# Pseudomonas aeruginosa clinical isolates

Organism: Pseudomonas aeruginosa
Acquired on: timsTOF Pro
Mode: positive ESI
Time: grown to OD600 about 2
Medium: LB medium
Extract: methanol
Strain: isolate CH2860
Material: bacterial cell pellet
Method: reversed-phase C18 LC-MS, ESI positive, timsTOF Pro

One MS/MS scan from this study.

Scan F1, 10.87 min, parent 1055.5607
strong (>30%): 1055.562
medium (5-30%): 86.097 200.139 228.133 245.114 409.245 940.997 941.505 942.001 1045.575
Small ions: 86.097 C5H12N+. Often a marker: 86.097 (leucine or isoleucine immonium); isomers are possible.
